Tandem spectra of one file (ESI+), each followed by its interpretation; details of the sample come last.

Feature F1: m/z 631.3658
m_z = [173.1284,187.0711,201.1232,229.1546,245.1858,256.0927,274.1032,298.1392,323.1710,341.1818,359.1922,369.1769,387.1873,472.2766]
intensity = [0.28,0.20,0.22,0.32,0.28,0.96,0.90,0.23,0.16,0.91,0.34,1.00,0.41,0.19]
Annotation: Ion formula probably C28H51N6O10+. RT 3.4 min.
Annotated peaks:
  472.2766 C21H38N5O7+
  387.1873 C16H27N4O7+
  298.1392 C13H20N3O5+
  274.1032 C10H16N3O6+
  256.0927 C10H14N3O5+
  245.1858 C12H25N2O3+
  229.1546 C11H21N2O3+
  201.1232 C9H17N2O3+
  187.0711 C7H11N2O4+
  173.1284 C8H17N2O2+

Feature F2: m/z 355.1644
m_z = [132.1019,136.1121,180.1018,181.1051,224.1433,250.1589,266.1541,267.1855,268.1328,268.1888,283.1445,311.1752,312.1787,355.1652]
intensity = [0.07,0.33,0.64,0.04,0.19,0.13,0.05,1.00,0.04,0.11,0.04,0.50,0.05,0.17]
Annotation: Ranked ion formulas (unconfirmed): C20H23N2O4+ (89% of fragment height). Top candidate: [M+H]+ of C20H22N2O4. Assuming C20H23N2O4+: peaks explained: 311.1752 C19H23N2O2+, 283.1445 C17H19N2O2+, 268.1328 C17H18NO2+, 267.1855 C18H23N2+, 266.1541 C18H20NO+, 250.1589 C18H20N+, 224.1433 C16H18N+, 180.1018 C10H14NO2+, 136.1121 C9H14N+, 132.1019 C6H14NO2+. Mass differences fit CO2 to 311.1752. RT 3.4 min.

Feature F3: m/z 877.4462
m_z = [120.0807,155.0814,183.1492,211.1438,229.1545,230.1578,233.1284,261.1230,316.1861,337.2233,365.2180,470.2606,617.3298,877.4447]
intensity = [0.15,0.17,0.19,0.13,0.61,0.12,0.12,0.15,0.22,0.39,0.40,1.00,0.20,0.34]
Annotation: Ion C44H61N8O11+, likely [M+H]+ of C44H60N8O11; structure open. RT 3.4 min.
Annotated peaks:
  877.4447 precursor
  316.1861 C14H26N3O5+
  261.1230 C14H17N2O3+
  233.1284 C13H17N2O2+
  229.1545 C11H21N2O3+
  211.1438 C11H19N2O2+
  183.1492 C10H19N2O+
  155.0814 C7H11N2O2+
  120.0807 C8H10N+

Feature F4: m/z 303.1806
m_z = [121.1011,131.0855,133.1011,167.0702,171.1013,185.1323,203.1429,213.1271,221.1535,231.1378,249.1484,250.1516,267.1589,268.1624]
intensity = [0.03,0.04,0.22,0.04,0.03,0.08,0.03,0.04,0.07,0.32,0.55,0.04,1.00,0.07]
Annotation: Ranked ion formulas (unconfirmed): C15H27O6+ (86% of fragment height). Top candidate: [M+H]+ of C15H26O6. Assuming C15H27O6+: assigned ions: 267.1589 C15H23O4+, 249.1484 C15H21O3+, 231.1378 C15H19O2+, 221.1535 C14H21O2+, 213.1271 C15H17O+, 185.1323 C14H17+, 133.1011 C10H13+, 131.0855 C10H11+. Mass differences fit 2 H2O to 267.1589, 3 H2O to 249.1484. RT 3.7 min.

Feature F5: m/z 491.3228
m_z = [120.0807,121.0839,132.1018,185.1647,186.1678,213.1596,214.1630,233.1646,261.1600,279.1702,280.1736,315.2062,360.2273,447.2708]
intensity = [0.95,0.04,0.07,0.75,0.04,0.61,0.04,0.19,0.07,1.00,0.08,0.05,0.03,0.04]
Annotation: Tentatively CC(C)CC(N)C(=O)NC(CC(C)C)C(=O)NC(C(=O)NC(Cc1ccccc1)C(=O)O)C(C)C or a related isomer (C26H42N4O5, [M+H]+). Likely class: Polypeptides. RT 3.7 min.
Annotated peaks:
  315.2062 C19H27N2O2+
  279.1702 C15H23N2O3+
  261.1600 C15H21N2O2+
  233.1646 C14H21N2O+
  213.1596 C11H21N2O2+
  185.1647 C10H21N2O+
  132.1018 C6H14NO2+
  120.0807 C8H10N+

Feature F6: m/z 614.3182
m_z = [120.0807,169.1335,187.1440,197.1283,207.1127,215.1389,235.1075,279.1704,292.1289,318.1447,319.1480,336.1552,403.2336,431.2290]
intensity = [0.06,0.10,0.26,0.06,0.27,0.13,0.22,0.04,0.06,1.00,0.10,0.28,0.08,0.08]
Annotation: Ion C31H44N5O8+, likely [M+H]+ of C31H43N5O8; structure open. RT 4.0 min.
Annotated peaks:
  431.2290 C22H31N4O5+
  336.1552 C16H22N3O5+
  318.1447 C16H20N3O4+
  292.1289 C14H18N3O4+
  279.1704 C15H23N2O3+
  235.1075 C12H15N2O3+
  215.1389 C10H19N2O3+
  207.1127 C11H15N2O2+
  197.1283 C10H17N2O2+
  187.1440 C9H19N2O2+
  169.1335 C9H17N2O+
  120.0807 C8H10N+
Structure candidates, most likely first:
  CC(C)CC(NC(=O)C(Cc1ccccc1)NC(=O)C(Cc1ccccc1)NC(=O)C(CO)NC(=O)C(N)C(C)O)C(=O)O as [M+H]+ (in silico) (0.10)
  UNII-H9W4YH429K, Cc1ccccc1OCC(=O)NC(CC(C)C)C(=O)NC(Cc1ccc(OC(=O)N2CCC(C(N)=O)CC2)cc1)C(=O)O as [M+NH4]+ (0.06)
  CC(C)CC(NC(=O)C(NC(=O)C(Cc1ccccc1)NC(=O)C(CO)NC(=O)C(N)Cc1ccccc1)C(C)O)C(=O)O as [M+H]+ (in silico) (0.03)
  something else (0.81)

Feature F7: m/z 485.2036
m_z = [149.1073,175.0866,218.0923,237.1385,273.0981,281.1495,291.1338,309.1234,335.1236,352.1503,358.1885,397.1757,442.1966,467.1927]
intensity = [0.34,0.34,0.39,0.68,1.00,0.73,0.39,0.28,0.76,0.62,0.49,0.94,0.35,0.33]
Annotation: Ion formula probably C24H29N4O7+. RT 4.1 min.
Annotated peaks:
  467.1927 C24H27N4O6+ (H2O lost)
  442.1966 C23H28N3O6+ (HNCO lost)
  397.1757 C22H25N2O5+ (C2H4N2O2 lost)
  358.1885 C20H26N2O4+•
  352.1503 C16H22N3O6+
  335.1236 C16H19N2O6+
  309.1234 C18H17N2O3+
  291.1338 C15H19N2O4+
  281.1495 C14H21N2O4+
  237.1385 C16H17N2+
  218.0923 C11H12N3O2+
  175.0866 C10H11N2O+
  149.1073 C9H13N2+

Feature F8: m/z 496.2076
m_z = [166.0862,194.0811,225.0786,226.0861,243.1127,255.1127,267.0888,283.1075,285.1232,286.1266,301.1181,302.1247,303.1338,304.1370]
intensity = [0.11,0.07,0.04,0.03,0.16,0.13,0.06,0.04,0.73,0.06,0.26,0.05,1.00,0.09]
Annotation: Ranked ion formulas (unconfirmed): C23H36ClNNaO7+ (100% of fragment height). RT 4.3 min.

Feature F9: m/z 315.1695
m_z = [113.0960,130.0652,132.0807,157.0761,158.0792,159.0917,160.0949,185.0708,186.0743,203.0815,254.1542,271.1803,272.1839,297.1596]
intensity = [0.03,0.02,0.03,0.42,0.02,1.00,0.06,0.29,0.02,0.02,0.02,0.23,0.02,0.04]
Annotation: Ion C18H23N2O3+, likely [M+H]+ of C18H22N2O3; structure open. RT 5.3 min.
Annotated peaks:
  271.1803 C17H23N2O+ (CO2 lost)
  185.0708 C11H9N2O+
  159.0917 C10H11N2+
  157.0761 C10H9N2+

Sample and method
Organism: Streptomyces sp.
Acquired on: Q Exactive
Study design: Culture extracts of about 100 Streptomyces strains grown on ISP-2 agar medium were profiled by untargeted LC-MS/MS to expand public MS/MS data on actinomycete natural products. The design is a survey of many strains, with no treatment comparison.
Run details: extract: methanol; time: 14 days; method: C18 reversed phase, positive mode DDA, Q Exactive; medium: ISP-2 agar; material: culture extract
Project: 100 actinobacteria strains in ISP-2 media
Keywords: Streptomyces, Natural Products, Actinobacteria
